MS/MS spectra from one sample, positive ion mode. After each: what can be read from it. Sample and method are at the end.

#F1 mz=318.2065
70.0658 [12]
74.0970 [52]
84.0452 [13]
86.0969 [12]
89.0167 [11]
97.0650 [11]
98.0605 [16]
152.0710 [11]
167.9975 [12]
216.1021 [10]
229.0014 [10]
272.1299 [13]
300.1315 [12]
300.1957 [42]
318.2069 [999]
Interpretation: Ion formula probably C19H28NO3+. Retention time: 116 s.
Assigned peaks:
- 70.0658 C4H8N+
- 74.0970 C4H12N+
- 84.0452 C4H6NO+
- 86.0969 C5H12N+
- 97.0650 C6H9O+
- 98.0605 C5H8NO+
- 152.0710 C8H10NO2+
- 216.1021 C13H14NO2+
- 300.1957 C19H26NO2+
- 318.2069 C19H28NO3+ (precursor)

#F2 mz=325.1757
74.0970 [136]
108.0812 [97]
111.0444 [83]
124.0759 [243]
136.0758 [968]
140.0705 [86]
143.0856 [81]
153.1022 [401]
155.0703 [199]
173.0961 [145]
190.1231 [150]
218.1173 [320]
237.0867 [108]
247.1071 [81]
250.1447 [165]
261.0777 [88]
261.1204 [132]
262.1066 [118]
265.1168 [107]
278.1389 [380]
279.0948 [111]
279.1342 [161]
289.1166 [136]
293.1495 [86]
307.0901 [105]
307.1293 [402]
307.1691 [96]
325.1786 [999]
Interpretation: Ion formula probably C16H25N2O5+. Retention time: 114 s.
Assigned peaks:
- 74.0970 C4H12N+
- 108.0812 C7H10N+
- 111.0444 C6H7O2+
- 124.0759 C7H10NO+
- 136.0758 C8H10NO+
- 140.0705 C7H10NO2+
- 143.0856 C11H11+
- 153.1022 C8H13N2O+
- 155.0703 C8H11O3+
- 173.0961 C12H13O+
- 190.1231 C12H16NO+
- 218.1173 C13H16NO2+
- 237.0867 C11H13N2O4+
- 250.1447 C14H20NO3+
- 278.1389 C15H20NO4+
- 279.1342 C14H19N2O4+
- 293.1495 C15H21N2O4+
- 325.1786 C16H25N2O5+ (precursor)

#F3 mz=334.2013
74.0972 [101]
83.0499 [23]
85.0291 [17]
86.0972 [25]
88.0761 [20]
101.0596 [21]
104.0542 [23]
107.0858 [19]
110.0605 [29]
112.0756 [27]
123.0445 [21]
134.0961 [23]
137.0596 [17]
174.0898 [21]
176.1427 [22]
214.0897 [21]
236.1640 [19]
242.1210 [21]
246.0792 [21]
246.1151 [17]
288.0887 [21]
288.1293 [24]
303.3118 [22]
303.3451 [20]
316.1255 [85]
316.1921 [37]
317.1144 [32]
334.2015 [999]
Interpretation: Ion formula probably C19H28NO4+. Retention time: 136 s.
Assigned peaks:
- 74.0972 C4H12N+
- 83.0499 C5H7O+
- 85.0291 C4H5O2+
- 86.0972 C5H12N+
- 88.0761 C4H10NO+
- 101.0596 C5H9O2+
- 107.0858 C8H11+
- 110.0605 C6H8NO+
- 112.0756 C6H10NO+
- 123.0445 C7H7O2+
- 134.0961 C9H12N+
- 137.0596 C8H9O2+
- 316.1921 C19H26NO3+
- 334.2015 C19H28NO4+ (precursor)

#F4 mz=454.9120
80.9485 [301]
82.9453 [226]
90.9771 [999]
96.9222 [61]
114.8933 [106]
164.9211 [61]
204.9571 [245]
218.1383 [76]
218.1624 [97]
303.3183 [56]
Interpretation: Reads as inorganic or metal-containing ion. Retention time: 35 s.

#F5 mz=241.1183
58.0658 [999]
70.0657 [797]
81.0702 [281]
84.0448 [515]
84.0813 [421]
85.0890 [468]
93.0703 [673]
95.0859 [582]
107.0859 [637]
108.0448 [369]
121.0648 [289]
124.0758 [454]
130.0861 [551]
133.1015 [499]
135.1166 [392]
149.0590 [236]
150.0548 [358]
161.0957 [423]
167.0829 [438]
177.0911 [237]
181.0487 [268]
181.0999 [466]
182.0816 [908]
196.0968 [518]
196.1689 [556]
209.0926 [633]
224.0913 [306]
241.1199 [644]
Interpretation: Ion formula probably C11H17N2O4+. Retention time: 134 s.
Assigned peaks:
- 58.0658 C3H8N+
- 70.0657 C4H8N+
- 81.0702 C6H9+
- 84.0448 C4H6NO+
- 84.0813 C5H10N+
- 93.0703 C7H9+
- 95.0859 C7H11+
- 107.0859 C8H11+
- 108.0448 C6H6NO+
- 121.0648 C8H9O+
- 124.0758 C7H10NO+
- 130.0861 C6H12NO2+
- 133.1015 C10H13+
- 135.1166 C10H15+
- 150.0548 C8H8NO2+
- 167.0829 C8H11N2O2+
- 182.0816 C9H12NO3+
- 196.0968 C10H14NO3+
- 209.0926 C10H13N2O3+
- 241.1199 C11H17N2O4+ (precursor)

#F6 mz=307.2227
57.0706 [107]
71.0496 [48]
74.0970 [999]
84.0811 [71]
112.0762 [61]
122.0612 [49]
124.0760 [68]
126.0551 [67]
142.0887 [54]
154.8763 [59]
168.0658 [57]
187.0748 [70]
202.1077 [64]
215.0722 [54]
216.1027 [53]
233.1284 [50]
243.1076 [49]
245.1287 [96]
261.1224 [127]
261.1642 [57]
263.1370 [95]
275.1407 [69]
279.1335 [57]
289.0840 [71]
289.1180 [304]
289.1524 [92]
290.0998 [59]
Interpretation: Fragments with one fitting formula: 84.0811 C5H10N+, 74.0970 C4H12N+. Retention time: 85 s.

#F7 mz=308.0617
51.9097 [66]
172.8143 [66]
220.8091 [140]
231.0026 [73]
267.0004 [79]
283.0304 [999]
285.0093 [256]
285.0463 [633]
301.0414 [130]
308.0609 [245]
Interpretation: Reads as metal adduct ion. Retention time: 10 s.

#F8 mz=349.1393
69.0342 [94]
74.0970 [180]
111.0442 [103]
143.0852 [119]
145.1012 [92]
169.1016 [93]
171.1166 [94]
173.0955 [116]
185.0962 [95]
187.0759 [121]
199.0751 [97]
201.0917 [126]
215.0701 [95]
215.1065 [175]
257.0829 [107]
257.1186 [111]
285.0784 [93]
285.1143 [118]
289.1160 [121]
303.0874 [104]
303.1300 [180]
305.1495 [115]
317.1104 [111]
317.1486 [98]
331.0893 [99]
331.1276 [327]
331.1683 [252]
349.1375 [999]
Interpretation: Losses from the precursor: CO2 to 305.1495. Fragments with one fitting formula: 169.1016 C13H13+, 145.1012 C11H13+, 111.0442 C6H7O2+, 74.0970 C4H12N+. Retention time: 140 s.

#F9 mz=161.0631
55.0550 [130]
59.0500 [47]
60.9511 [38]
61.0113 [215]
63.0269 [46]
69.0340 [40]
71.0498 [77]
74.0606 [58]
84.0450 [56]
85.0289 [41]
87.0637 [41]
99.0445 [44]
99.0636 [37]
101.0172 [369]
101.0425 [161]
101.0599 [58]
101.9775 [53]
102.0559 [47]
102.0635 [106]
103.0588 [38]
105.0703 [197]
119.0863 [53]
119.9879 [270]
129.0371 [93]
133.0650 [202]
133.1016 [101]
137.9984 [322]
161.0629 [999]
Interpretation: Ion formula probably C7H13O2S+. Another ion of the same compound would help confirm this. Retention time: 39 s.

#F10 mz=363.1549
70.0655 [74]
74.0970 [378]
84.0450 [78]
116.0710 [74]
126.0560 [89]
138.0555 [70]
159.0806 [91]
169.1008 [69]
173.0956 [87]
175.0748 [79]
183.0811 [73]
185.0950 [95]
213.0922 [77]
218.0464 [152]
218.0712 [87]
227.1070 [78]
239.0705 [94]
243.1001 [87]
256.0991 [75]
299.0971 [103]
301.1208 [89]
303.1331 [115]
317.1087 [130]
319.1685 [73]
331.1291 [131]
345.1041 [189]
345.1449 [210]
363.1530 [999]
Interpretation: Losses from the precursor: H2O to 345.1449, CH4O to 331.1291. Fragments with one fitting formula: 159.0806 C11H11O+, 138.0555 C7H8NO2+, 116.0710 C5H10NO2+, 84.0450 C4H6NO+, 74.0970 C4H12N+, 70.0655 C4H8N+. Commonly read as 84.0450 (glutamate or glutamine fragment), 70.0655 (proline immonium), though other structures fit. Retention time: 121 s.

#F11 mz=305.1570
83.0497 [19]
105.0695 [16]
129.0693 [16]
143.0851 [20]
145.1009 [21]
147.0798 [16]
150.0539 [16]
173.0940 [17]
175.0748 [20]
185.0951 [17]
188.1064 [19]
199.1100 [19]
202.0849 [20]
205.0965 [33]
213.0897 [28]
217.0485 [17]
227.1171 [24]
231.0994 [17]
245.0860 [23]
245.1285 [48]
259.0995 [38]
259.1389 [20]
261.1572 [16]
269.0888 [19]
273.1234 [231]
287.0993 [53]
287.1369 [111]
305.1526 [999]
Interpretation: Fragments with one fitting formula: 83.0497 C5H7O+. Retention time: 132 s.

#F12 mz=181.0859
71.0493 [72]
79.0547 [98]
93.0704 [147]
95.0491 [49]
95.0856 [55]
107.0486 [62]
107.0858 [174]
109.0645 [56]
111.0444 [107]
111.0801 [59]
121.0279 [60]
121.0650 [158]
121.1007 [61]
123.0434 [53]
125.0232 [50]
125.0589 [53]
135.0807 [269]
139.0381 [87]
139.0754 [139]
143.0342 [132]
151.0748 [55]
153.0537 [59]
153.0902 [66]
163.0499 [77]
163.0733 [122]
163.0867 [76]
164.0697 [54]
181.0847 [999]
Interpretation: Ranked ion formulas (unconfirmed): C10H13O3+ 0.87. Top candidate: [M+H]+ of C10H12O3. Assuming C10H13O3+: peaks explained: 139.0754 C8H11O2+, 135.0807 C9H11O+, 125.0232 C6H5O3+, 123.0434 C7H7O2+, 121.0650 C8H9O+, 121.0279 C7H5O2+, 111.0801 C7H11O+, 111.0444 C6H7O2+, 109.0645 C7H9O+, 107.0858 C8H11+, 107.0486 C7H7O+, 95.0856 C7H11+, 95.0491 C6H7O+, 93.0704 C7H9+, 79.0547 C6H7+, 71.0493 C4H7O+. Losses from the precursor: C2H2O to 139.0754, CH2O2 to 135.0807, C2H4O2 to 121.0650, C2H2O3 to 107.0858. Retention time: 142 s.

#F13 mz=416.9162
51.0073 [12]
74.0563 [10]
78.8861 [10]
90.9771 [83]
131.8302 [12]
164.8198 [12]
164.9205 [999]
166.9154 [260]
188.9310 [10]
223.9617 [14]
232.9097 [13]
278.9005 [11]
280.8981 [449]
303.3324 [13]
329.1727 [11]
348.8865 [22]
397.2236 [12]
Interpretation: Reads as inorganic or metal-containing ion. Retention time: 35 s.

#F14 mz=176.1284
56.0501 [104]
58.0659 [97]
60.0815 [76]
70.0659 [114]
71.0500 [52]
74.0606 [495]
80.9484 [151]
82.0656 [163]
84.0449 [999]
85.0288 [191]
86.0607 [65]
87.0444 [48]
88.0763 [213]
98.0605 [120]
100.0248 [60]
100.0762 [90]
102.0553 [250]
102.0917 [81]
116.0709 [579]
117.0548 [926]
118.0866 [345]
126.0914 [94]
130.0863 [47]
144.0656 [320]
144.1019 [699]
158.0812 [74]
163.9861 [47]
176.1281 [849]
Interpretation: Ion C8H18NO3+, likely [M+H]+ of C8H17NO3; structure open. Retention time: 39 s.
Assigned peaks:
- 56.0501 C3H6N+
- 58.0659 C3H8N+
- 60.0815 C3H10N+
- 70.0659 C4H8N+
- 71.0500 C4H7O+
- 74.0606 C3H8NO+
- 82.0656 C5H8N+
- 84.0449 C4H6NO+
- 85.0288 C4H5O2+
- 86.0607 C4H8NO+
- 87.0444 C4H7O2+
- 88.0763 C4H10NO+
- 98.0605 C5H8NO+
- 100.0762 C5H10NO+
- 102.0553 C4H8NO2+
- 102.0917 C5H12NO+
- 116.0709 C5H10NO2+
- 117.0548 C5H9O3+
- 118.0866 C5H12NO2+
- 126.0914 C7H12NO+
- 130.0863 C6H12NO2+
- 144.1019 C7H14NO2+
- 176.1281 C8H18NO3+ (precursor)

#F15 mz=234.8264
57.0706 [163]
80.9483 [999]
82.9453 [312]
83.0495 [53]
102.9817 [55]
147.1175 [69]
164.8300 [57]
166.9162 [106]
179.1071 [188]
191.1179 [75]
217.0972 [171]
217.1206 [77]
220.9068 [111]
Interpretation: No annotation. Retention time: 41 s.

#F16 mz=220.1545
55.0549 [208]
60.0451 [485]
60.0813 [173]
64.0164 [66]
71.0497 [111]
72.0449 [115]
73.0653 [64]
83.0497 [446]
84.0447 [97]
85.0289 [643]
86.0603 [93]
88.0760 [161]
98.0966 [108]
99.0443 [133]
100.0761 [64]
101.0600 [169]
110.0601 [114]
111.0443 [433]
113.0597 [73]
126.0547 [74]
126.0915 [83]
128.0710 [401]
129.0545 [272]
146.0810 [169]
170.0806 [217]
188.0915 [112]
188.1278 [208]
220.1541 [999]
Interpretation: Ion formula probably C10H22NO4+. Retention time: 41 s.
Assigned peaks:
- 55.0549 C4H7+
- 60.0451 C2H6NO+
- 60.0813 C3H10N+
- 71.0497 C4H7O+
- 72.0449 C3H6NO+
- 73.0653 C4H9O+
- 83.0497 C5H7O+
- 84.0447 C4H6NO+
- 85.0289 C4H5O2+
- 86.0603 C4H8NO+
- 88.0760 C4H10NO+
- 98.0966 C6H12N+
- 99.0443 C5H7O2+
- 100.0761 C5H10NO+
- 101.0600 C5H9O2+
- 110.0601 C6H8NO+
- 111.0443 C6H7O2+
- 113.0597 C6H9O2+
- 126.0915 C7H12NO+
- 146.0810 C6H12NO3+
- 188.1278 C9H18NO3+
- 220.1541 C10H22NO4+ (precursor)

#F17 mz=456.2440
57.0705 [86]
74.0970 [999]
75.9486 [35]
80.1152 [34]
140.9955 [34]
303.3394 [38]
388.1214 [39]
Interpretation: Ranked ion formulas (unconfirmed): C19H38NO11+ 0.28. Fragments with one fitting formula: 74.0970 C4H12N+. Retention time: 124 s.

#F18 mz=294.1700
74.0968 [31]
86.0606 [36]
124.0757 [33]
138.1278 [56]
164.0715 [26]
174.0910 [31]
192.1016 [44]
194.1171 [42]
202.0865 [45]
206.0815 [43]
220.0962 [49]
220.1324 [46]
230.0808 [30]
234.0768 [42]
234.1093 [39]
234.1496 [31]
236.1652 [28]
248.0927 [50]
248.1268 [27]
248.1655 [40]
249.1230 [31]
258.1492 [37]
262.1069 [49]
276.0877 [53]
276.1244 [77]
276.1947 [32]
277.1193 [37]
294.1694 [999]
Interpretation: Ion formula probably C16H24NO4+. Retention time: 124 s.
Assigned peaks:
- 74.0968 C4H12N+
- 86.0606 C4H8NO+
- 124.0757 C7H10NO+
- 138.1278 C9H16N+
- 164.0715 C9H10NO2+
- 174.0910 C11H12NO+
- 192.1016 C11H14NO2+
- 194.1171 C11H16NO2+
- 206.0815 C11H12NO3+
- 234.1496 C14H20NO2+
- 236.1652 C14H22NO2+
- 248.1655 C15H22NO2+
- 258.1492 C16H20NO2+
- 294.1694 C16H24NO4+ (precursor)

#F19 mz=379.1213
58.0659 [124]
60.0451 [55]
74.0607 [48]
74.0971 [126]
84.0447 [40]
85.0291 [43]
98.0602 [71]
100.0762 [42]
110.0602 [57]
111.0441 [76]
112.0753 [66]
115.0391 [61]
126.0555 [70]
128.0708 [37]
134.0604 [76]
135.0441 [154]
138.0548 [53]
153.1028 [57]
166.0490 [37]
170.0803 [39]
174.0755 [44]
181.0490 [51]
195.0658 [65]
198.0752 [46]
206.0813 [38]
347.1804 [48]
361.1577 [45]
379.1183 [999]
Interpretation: Fragments with one fitting formula: 153.1028 C8H13N2O+, 128.0708 C6H10NO2+, 126.0555 C6H8NO2+, 115.0391 C5H7O3+, 111.0441 C6H7O2+, 110.0602 C6H8NO+, 100.0762 C5H10NO+, 98.0602 C5H8NO+, 85.0291 C4H5O2+, 84.0447 C4H6NO+, 74.0971 C4H12N+, 74.0607 C3H8NO+. Commonly read as 84.0447 (glutamate or glutamine fragment), though other structures fit. Retention time: 49 s.

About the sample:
Source given for the study: environmental samples
Acquired on: Q Exactive HF
Preparation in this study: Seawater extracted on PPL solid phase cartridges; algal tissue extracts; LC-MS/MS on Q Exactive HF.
Study design: Non-targeted LC-MS/MS of dissolved organic matter from kelp forest seawater (solid phase extracts) and of algal extracts from two sites. Water was sampled at benthos and mid-water positions along a series of numbered positions.
Run details: extract: PPL solid phase extraction; material: seawater dissolved organic matter; setting: kelp forest site 1; water position: Benthos
Dataset: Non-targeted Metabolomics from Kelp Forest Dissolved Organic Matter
